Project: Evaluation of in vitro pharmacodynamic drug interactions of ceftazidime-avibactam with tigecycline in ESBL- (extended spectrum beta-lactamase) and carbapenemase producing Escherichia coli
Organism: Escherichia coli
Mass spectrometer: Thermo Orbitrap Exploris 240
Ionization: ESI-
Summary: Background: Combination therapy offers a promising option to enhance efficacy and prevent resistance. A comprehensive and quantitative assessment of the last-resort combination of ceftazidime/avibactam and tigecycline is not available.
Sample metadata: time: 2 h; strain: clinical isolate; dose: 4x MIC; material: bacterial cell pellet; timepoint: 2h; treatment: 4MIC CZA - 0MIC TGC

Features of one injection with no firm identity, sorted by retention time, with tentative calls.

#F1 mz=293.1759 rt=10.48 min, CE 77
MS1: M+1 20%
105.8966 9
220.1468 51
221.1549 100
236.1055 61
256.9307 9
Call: Formula candidates: C17H25O4-, score 0.85. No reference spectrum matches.

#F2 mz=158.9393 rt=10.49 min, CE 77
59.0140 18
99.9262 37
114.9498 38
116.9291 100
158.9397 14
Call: Likely inorganic or metal-containing ion. (p = 0.80)

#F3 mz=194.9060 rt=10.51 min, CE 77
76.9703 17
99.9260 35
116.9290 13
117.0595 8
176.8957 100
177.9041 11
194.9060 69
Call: Likely inorganic or metal-containing ion. (p = 0.80)

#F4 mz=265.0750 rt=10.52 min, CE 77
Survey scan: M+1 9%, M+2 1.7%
52.0529 25
59.0139 100 C2H3O2-
80.9492 28
198.1460 27
Call: Tentative composition C10H17O6S-. (p = 0.51)

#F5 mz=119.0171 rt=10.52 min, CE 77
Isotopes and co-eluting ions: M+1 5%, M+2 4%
60.9752 13 CHOS-
76.9702 67 CHO2S-
100.1356 7
101.0067 9 C4H5OS-
119.0171 100 C4H7O2S- precursor
Call: Tentative composition C4H7O2S-. Class: Sulfonyls. (p = 0.51)

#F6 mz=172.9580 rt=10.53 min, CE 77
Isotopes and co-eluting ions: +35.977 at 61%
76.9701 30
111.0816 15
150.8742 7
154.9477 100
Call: Likely inorganic or metal-containing ion. (p = 0.80)

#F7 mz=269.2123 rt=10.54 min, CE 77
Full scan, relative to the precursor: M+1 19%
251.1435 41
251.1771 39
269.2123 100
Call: Composition C16H29O3-; not identified further. May be an in-source fragment.

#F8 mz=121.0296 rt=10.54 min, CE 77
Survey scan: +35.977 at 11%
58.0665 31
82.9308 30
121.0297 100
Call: Tentative composition C7H5O2-. May be an in-source fragment.

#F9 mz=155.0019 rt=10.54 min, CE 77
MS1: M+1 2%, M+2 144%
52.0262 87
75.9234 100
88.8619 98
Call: Tentative composition C3H7O5S-. This scan alone may not settle the call.

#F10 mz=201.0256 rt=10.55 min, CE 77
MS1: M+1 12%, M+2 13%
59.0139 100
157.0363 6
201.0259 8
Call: Formula candidates: C5H13O4S2-, score 0.20. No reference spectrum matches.

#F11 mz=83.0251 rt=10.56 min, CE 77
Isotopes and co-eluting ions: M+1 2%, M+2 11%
41.0146 48
62.9823 6
68.0019 8 C2N2O-•
83.0253 100 C3H3N2O- precursor
Call: Likely formula C3H4N2O ([M-H]-, ion C3H3N2O-). (p = 0.83).
Structure candidates for C3H4N2O [M-H]-, most likely first: 1,3-Dihydroimidazol-2-one, O=c1[nH]cc[nH]1, p=0.30 | Cyanoacetamide, N#CCC(N)=O, p=0.04 | something else, p=0.66

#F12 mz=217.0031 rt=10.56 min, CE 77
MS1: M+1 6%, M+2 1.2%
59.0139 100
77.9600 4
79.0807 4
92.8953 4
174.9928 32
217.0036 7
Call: Losses from the precursor: C2H2O to 174.9928. Formula candidates: C4H11O6P2-, score 0.45; C5H5N4O4S-, score 0.09. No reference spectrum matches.

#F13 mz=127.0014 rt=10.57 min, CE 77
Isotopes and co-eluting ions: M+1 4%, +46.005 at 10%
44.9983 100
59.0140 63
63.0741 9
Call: Reads as salt cluster ion (C3H4O4Na-). (p = 0.96)

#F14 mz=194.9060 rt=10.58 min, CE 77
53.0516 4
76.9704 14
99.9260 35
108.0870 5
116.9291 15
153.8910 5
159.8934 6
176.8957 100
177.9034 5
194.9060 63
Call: Likely inorganic or metal-containing ion. (p = 0.80)

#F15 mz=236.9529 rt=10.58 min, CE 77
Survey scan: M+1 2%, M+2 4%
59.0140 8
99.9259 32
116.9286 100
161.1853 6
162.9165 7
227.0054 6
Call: Likely metal adduct ion. (p = 0.53)
